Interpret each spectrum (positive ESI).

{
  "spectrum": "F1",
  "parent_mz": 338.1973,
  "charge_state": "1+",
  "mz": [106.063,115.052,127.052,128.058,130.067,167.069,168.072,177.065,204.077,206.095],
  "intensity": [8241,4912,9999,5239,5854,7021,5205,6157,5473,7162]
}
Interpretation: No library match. No confident formula. Observed at 1404 s.

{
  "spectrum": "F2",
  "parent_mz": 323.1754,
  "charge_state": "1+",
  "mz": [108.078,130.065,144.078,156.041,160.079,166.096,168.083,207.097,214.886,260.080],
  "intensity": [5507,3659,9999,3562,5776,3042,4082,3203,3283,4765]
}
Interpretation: Best ion formula, uncertain: C20H23N2O2+. Some main peaks are unassigned, so the spectrum may be mixed. Observed at 1404 s.

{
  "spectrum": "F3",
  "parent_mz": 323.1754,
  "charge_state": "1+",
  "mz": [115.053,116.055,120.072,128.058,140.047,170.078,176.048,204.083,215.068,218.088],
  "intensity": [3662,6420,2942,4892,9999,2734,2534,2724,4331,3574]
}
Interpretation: Ion C20H23N2O2+, likely [M+H]+ of C20H22N2O2; structure open. Some main peaks are unassigned, so the spectrum may be mixed. Observed at 1405 s.

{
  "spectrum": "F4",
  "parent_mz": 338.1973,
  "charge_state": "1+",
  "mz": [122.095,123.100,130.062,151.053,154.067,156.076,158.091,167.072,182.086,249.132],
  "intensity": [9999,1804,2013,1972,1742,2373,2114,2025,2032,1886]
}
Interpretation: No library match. No confident formula. Observed at 1408 s.

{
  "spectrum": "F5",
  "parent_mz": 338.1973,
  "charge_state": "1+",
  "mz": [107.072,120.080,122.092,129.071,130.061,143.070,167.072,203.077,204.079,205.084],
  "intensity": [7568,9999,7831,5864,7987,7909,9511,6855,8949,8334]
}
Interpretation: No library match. No confident formula. Small ions: 120.080 C8H10N+. Often a marker: 120.080 (phenylalanine immonium); isomers are possible. Observed at 1409 s.

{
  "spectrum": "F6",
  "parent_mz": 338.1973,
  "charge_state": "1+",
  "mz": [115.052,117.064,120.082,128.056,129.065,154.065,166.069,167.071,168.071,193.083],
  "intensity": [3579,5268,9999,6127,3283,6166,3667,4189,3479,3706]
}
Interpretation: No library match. No confident formula. Small ions: 129.065 C5H9N2O2+. Observed at 1409 s.

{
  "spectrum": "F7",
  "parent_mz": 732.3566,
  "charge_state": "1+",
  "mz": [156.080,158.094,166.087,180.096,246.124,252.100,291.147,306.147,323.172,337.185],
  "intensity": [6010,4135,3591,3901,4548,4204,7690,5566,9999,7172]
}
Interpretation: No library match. No confident formula. Small ions: 156.080 C11H10N+. Observed at 1409 s.

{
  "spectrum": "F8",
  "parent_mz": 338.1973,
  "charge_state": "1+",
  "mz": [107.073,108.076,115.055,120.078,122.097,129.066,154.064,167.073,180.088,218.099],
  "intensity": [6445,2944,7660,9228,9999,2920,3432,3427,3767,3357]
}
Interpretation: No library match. No confident formula. Observed at 1414 s.

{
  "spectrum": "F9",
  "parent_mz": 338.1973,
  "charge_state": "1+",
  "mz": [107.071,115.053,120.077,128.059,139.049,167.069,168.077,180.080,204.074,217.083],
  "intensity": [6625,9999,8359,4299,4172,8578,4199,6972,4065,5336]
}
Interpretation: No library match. No confident formula. Observed at 1414 s.

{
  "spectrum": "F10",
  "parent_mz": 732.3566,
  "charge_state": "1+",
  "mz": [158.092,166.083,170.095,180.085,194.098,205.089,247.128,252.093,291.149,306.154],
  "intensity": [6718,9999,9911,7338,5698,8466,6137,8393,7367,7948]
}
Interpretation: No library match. No confident formula. Small ions: 170.095 C12H12N+, 158.092 C6H12N3O2+. Observed at 1415 s.

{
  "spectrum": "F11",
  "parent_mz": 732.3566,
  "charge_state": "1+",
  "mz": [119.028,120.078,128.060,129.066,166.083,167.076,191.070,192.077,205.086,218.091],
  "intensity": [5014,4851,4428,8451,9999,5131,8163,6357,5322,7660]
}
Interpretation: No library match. No confident formula. Observed at 1415 s.

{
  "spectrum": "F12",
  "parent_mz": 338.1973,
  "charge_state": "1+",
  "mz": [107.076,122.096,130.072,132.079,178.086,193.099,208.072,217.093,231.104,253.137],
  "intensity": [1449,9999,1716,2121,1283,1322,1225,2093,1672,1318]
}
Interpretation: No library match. Tentative formulas, best first: C18H28NO5+ 0.09. Small ions: 122.096 C8H12N+. Observed at 1418 s.

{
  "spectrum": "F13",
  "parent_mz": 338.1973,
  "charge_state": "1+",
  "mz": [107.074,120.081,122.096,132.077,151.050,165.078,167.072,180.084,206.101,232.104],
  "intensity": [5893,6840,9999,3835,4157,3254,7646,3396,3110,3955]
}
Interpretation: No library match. Tentative formulas, best first: C18H28NO5+ 0.10. Small ions: 122.096 C8H12N+, 120.081 C8H10N+. Often a marker: 120.081 (phenylalanine immonium); isomers are possible. Observed at 1419 s.

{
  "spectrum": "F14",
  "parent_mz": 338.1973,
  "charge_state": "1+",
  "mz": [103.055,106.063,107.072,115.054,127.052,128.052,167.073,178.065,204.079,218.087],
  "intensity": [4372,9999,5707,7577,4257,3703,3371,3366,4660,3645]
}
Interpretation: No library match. No confident formula. Small ions: 115.054 C9H7+. Observed at 1419 s.

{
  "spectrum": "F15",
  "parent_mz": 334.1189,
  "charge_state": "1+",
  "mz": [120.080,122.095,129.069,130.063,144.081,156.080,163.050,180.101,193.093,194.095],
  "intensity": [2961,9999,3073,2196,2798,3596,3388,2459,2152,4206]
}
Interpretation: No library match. No confident formula. Small ions: 156.080 C11H10N+, 144.081 C10H10N+, 129.069 C10H9+. Observed at 1420 s.

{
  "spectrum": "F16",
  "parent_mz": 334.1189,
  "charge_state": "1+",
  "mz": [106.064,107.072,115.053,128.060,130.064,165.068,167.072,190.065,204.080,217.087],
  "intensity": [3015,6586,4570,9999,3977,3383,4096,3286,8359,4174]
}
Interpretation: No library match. No confident formula. Small ions: 115.053 C9H7+. Observed at 1420 s.

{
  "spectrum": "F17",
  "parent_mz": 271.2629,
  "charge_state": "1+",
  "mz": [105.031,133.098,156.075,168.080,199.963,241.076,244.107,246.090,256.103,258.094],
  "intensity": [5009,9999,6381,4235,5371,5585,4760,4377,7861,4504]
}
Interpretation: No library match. No confident formula. Observed at 1423 s.

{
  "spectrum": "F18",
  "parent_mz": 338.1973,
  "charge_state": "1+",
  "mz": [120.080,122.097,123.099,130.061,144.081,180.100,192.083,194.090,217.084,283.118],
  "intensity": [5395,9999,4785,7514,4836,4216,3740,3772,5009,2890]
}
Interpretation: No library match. No confident formula. Small ions: 120.080 C8H10N+. Often a marker: 120.080 (phenylalanine immonium); isomers are possible. Observed at 1425 s.

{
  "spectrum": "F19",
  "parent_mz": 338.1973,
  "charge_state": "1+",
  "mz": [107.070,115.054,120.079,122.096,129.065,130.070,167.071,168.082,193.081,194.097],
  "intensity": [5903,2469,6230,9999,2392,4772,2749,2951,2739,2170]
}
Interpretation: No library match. No confident formula. Small ions: 122.096 C8H12N+, 107.070 C4H11O3+. Observed at 1425 s.

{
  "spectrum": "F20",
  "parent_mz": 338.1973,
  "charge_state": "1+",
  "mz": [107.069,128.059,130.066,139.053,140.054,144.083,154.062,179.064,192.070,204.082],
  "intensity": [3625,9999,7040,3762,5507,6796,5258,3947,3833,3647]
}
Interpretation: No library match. No confident formula. Small ions: 107.069 C4H11O3+. Observed at 1425 s.

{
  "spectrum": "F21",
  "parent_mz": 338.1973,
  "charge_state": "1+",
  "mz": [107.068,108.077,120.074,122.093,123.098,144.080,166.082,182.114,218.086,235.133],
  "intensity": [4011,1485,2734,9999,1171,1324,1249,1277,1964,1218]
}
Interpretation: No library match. No confident formula. Observed at 1429 s.

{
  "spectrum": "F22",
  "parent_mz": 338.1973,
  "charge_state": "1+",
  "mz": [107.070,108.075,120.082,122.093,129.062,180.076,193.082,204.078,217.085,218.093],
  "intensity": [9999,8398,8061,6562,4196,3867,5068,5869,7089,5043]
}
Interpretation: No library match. No confident formula. Small ions: 107.070 C4H11O3+. Observed at 1429 s.

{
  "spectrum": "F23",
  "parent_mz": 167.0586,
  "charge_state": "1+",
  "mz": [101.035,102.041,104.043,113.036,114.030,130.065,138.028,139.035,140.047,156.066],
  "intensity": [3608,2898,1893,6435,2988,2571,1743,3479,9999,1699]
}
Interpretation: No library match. No confident formula. Mass differences fit HCN to 140.047. Observed at 1430 s.

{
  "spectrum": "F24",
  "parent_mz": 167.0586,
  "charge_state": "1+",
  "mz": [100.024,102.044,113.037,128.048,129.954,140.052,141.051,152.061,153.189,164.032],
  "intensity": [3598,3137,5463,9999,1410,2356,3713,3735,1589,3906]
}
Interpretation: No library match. No confident formula. Observed at 1430 s.

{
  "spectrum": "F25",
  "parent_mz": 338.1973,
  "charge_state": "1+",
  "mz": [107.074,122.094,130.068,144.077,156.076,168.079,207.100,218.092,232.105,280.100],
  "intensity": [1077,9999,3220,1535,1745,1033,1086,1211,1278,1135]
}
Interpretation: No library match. No confident formula. Observed at 1435 s.

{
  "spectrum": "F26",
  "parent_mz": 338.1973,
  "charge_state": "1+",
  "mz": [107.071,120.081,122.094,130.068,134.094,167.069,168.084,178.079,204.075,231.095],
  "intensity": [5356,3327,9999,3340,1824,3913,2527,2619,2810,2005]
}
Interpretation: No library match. No confident formula. Small ions: 120.081 C8H10N+. Often a marker: 120.081 (phenylalanine immonium); isomers are possible. Observed at 1435 s.

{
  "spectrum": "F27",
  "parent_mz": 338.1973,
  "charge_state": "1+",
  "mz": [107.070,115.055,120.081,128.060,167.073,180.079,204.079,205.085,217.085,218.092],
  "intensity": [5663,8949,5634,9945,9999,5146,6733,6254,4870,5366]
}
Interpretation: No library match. No confident formula. Small ions: 120.081 C8H10N+, 107.070 C4H11O3+. Often a marker: 120.081 (phenylalanine immonium); isomers are possible. Observed at 1435 s.

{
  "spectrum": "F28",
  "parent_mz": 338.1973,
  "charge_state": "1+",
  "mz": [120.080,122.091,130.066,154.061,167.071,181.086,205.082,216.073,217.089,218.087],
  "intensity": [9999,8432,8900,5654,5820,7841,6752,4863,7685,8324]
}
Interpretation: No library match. No confident formula. Observed at 1440 s.

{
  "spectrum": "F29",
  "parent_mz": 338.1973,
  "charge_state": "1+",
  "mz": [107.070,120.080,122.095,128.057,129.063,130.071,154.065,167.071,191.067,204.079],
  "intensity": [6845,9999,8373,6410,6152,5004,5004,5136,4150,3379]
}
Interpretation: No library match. No confident formula. Small ions: 107.070 C4H11O3+. Observed at 1441 s.

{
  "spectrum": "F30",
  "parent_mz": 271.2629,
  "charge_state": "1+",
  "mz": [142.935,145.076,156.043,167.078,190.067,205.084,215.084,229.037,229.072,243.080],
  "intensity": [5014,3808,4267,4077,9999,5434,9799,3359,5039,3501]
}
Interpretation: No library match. No confident formula. Observed at 1443 s.

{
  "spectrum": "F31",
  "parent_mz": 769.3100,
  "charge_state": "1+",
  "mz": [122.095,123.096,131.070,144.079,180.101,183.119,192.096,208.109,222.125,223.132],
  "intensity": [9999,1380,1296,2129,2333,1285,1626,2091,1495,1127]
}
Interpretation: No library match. No confident formula. Small ions: 131.070 C6H11O3+. Observed at 1444 s.

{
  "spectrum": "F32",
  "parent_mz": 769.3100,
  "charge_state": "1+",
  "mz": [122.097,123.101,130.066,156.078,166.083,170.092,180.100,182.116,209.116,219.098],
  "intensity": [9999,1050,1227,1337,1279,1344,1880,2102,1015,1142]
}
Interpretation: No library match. No confident formula. Small ions: 170.092 C7H12N3O2+. Observed at 1445 s.

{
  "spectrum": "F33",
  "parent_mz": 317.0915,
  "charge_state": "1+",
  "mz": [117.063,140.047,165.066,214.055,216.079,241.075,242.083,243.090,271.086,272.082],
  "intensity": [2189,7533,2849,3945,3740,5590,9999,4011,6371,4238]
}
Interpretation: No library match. No confident formula. Mass differences fit CH2O2 to 271.086, C2H2O3 to 243.090. Observed at 1445 s.

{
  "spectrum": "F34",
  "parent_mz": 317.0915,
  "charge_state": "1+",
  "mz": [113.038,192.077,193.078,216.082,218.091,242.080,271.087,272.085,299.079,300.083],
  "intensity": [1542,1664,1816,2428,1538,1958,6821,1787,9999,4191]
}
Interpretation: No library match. No confident formula. Mass differences fit H2O to 299.079. Small ions: 113.038 C9H5+. Observed at 1450 s.

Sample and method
Source: Mostuea brunonis
Acquired on: Agilent 6530 QTOF
Study design: Alkaloid extract of Mostuea brunonis stems was profiled by LC-MS to characterize its alkaloids, including sarpagane-type.
Preparation in this study: Stem alkaloid extract analysed on an Agilent 6530 QTOF.
Extract: alkaloid extract
Method: Agilent 6530 QTOF
Material: stem
Data set: Mostuea brunonis stem alkaloid extract
Keywords: Alkaloid, sarpagane, Gelsemiaceae
